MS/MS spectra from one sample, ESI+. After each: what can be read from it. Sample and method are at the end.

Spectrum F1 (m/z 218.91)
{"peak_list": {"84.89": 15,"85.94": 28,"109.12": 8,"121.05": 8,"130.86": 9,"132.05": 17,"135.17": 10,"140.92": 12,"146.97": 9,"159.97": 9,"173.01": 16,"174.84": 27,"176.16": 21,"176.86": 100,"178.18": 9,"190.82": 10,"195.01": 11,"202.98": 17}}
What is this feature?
Likely inorganic or metal-containing ion. Estimated probability 0.65. Eluted at 7.8 min.

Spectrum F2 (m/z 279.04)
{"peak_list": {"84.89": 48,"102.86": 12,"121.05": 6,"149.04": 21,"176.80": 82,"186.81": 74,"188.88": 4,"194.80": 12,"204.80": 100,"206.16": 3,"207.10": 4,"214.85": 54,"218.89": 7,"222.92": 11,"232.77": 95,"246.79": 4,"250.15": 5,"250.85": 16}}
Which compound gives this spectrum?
Likely inorganic or metal-containing ion. Estimated probability 0.65. Eluted at 7.8 min.

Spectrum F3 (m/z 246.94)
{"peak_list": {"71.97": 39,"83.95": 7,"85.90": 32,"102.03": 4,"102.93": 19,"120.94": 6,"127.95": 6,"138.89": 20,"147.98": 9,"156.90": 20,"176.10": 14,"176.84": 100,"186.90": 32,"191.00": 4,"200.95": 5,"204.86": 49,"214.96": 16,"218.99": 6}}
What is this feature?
Likely inorganic or metal-containing ion. Estimated probability 0.65. Eluted at 7.9 min.

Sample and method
Source given for the study: grassland soil
Mass spectrometer: Orbitrap Fusion
Preparation in this study: Soil extracted with water; analysed by LC-MS on an Orbitrap Fusion.
Study design: Water extract of grassland soil from a prairie biological station was analysed by LC-MS as a tutorial dataset.
Setting: prairie grassland
Extract: water
Method: Orbitrap Fusion
Material: soil
Data set: Konza Prairie soil LCMS analysis
Keywords: soil, metals, grassland
